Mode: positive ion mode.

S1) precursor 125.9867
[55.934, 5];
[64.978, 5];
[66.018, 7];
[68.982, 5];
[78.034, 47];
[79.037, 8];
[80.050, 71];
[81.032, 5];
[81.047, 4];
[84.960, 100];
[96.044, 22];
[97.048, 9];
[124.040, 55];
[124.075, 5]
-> No confident formula. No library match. Elutes at 1200 s.

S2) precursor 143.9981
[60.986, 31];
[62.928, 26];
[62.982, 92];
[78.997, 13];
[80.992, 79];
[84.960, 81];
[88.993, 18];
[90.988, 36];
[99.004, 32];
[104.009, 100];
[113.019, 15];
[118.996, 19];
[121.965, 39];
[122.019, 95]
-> No confident formula. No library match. Elutes at 1206 s.

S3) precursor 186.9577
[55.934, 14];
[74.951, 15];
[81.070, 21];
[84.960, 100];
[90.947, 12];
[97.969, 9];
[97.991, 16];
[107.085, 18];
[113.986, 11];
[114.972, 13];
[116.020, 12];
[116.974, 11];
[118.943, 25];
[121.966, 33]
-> No confident formula. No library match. Elutes at 1220 s.

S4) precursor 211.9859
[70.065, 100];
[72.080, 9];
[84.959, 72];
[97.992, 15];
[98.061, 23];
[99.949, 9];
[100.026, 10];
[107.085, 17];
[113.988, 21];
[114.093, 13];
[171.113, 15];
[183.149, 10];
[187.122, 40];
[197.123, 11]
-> No confident formula. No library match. Elutes at 1226 s.

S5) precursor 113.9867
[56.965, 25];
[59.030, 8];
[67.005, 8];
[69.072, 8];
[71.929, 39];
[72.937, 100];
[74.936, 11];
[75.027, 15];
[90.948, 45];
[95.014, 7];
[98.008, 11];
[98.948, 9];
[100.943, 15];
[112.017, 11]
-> Likely inorganic or metal-containing ion. (p = 0.80). Elutes at 1235 s.

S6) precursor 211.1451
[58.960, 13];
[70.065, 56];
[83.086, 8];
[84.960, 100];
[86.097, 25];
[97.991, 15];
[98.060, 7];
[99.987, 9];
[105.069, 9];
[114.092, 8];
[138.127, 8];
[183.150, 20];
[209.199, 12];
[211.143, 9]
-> Best ion formula, uncertain: C11H19N2O2+. Some main peaks are unassigned, so the spectrum may be mixed. Elutes at 1243 s.

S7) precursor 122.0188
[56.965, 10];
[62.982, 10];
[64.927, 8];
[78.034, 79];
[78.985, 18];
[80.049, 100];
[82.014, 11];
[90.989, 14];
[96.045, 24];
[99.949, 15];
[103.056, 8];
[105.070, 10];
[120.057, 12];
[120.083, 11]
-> No confident formula. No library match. Elutes at 1247 s.

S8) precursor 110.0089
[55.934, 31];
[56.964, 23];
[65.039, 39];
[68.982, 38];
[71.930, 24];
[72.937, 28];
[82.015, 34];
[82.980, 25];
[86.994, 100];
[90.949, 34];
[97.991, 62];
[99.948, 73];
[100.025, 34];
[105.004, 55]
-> Losses from the precursor: CO to 82.015. No confident formula. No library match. Elutes at 1248 s.

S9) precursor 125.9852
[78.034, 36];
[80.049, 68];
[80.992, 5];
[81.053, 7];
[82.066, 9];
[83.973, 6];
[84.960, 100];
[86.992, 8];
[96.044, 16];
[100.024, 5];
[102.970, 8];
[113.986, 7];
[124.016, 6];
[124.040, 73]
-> No confident formula. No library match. Elutes at 1261 s.

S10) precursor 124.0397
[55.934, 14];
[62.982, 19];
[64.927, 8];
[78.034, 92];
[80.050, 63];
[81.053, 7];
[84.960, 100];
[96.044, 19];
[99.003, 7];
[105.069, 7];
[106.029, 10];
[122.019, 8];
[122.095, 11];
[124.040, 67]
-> Likely formula C6H5NO2 ([M+H]+, ion C6H6NO2+). (p = 0.88). Elutes at 1271 s.
Peak assignments: m/z 124.040 precursor; m/z 106.029 C6H4NO+ (loss of H2O); m/z 96.044 C5H6NO+ (loss of CO); m/z 80.050 C5H6N+ (loss of CO2); m/z 78.034 C5H4N+ (loss of CH2O2)

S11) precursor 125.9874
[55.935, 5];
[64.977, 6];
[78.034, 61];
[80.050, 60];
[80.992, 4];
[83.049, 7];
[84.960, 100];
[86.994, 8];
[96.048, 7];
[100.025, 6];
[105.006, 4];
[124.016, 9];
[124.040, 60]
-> No confident formula. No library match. Elutes at 1272 s.

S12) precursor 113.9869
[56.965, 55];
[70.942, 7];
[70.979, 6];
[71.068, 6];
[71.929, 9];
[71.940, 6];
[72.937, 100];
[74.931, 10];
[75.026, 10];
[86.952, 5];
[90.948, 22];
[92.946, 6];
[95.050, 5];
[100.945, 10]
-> Likely inorganic or metal-containing ion. (p = 0.80). Elutes at 1280 s.

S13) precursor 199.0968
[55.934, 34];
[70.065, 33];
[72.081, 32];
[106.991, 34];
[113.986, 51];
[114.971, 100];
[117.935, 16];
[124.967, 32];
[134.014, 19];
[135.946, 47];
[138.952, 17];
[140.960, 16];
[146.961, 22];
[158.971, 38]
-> Small ions: 70.065 C4H8N+. No confident formula. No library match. Elutes at 1286 s.

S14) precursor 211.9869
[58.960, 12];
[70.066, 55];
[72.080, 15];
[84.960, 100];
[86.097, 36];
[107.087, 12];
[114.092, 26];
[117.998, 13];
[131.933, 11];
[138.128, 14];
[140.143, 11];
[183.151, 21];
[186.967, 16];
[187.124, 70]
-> No confident formula. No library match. Elutes at 1289 s.

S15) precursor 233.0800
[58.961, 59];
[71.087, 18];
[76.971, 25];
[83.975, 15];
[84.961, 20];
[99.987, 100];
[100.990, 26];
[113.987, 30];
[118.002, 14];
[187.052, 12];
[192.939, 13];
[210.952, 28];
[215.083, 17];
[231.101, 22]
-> Small ions: 71.087 C5H11+. No confident formula. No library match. Elutes at 1301 s.

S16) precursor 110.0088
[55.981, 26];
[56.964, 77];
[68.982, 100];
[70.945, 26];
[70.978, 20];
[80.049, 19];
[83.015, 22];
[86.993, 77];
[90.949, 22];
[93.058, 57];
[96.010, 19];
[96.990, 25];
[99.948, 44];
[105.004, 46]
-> No confident formula. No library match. Elutes at 1305 s.

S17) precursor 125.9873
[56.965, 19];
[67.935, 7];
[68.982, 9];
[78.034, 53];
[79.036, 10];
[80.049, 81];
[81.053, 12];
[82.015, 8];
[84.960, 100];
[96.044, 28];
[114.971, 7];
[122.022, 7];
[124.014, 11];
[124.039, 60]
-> No confident formula. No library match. Elutes at 1307 s.

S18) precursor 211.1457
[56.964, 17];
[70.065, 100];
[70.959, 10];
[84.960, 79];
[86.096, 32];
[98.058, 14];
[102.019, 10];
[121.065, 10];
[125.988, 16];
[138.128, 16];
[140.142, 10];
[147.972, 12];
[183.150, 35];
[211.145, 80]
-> Small ions: 138.128 C9H16N+, 86.096 C5H12N+, 70.065 C4H8N+. No confident formula. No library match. Elutes at 1316 s.

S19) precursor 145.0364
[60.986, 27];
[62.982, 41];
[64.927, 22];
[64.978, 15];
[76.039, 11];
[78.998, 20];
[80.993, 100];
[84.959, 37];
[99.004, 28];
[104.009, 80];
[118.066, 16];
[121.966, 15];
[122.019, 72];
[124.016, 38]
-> Small ions: 76.039 C2H6NO2+. No confident formula. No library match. Elutes at 1319 s.

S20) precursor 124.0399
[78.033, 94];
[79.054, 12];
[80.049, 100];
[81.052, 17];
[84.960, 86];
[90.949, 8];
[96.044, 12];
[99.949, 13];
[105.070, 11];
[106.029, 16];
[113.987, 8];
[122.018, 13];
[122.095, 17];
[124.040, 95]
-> Likely formula C6H5NO2 ([M+H]+, ion C6H6NO2+). (p = 0.89). Elutes at 1325 s.
Peak assignments: m/z 124.040 precursor; m/z 106.029 C6H4NO+ (loss of H2O); m/z 96.044 C5H6NO+ (loss of CO); m/z 80.049 C5H6N+ (loss of CO2); m/z 78.033 C5H4N+ (loss of CH2O2)

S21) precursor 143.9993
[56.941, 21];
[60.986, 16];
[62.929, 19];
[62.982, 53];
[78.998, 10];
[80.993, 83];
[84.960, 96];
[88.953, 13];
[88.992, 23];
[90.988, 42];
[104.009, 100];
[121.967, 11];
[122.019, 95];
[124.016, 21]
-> No confident formula. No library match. Elutes at 1336 s.

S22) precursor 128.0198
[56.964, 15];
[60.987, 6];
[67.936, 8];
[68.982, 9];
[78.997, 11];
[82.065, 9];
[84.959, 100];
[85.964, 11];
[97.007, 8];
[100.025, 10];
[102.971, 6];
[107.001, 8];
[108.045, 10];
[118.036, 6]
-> No confident formula. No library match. Elutes at 1338 s.

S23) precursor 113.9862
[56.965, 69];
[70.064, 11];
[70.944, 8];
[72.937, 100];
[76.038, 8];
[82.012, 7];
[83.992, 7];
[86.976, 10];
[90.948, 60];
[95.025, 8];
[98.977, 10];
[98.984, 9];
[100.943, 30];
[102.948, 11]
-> Likely inorganic or metal-containing ion. (p = 0.80). Elutes at 1348 s.

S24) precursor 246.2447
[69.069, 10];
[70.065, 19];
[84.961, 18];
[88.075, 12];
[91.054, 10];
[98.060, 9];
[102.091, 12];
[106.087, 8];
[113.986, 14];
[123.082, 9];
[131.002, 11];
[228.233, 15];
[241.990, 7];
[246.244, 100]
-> Small ions: 106.087 C4H12NO2+. No confident formula. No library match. Elutes at 1350 s.

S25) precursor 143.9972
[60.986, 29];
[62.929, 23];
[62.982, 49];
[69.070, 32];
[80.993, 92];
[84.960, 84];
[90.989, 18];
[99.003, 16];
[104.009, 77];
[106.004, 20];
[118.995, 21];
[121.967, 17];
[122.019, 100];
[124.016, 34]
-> No confident formula. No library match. Elutes at 1357 s.

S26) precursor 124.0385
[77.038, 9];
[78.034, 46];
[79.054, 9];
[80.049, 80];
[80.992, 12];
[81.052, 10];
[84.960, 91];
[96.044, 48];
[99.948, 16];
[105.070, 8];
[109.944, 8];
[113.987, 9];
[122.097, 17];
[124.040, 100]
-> Likely formula C6H5NO2 ([M+H]+, ion C6H6NO2+). (p = 0.75). Elutes at 1357 s.
Chance of each structure for C6H5NO2 [M+H]+: nicotinic acid, O=C(O)c1cccnc1 (0.18); something else (0.82)
Peak assignments: m/z 124.040 precursor; m/z 96.044 C5H6NO+ (loss of CO); m/z 80.049 C5H6N+ (loss of CO2); m/z 78.034 C5H4N+ (loss of CH2O2)

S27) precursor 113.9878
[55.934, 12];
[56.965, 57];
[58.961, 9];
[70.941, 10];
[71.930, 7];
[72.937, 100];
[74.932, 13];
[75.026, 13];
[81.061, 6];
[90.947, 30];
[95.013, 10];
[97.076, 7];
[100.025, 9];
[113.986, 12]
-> Likely inorganic or metal-containing ion. (p = 0.80). Elutes at 1360 s.

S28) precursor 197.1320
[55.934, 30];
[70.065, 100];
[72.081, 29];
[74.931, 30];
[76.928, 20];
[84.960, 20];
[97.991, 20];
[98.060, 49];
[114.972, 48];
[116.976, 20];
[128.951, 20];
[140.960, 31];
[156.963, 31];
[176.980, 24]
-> No confident formula. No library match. Elutes at 1361 s.

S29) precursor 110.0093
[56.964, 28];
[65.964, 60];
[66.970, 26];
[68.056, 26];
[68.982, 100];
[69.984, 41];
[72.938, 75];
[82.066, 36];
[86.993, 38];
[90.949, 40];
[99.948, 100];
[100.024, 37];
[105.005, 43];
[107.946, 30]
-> No confident formula. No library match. Elutes at 1370 s.

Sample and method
Mass spectrometer: maXis
Study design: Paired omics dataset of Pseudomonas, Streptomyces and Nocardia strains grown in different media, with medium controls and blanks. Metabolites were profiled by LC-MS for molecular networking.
Run type: blank
Study: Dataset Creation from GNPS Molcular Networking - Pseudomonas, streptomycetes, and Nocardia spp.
Tags: paired omics, Pseudomonas, Nocardia, Streptomycetes
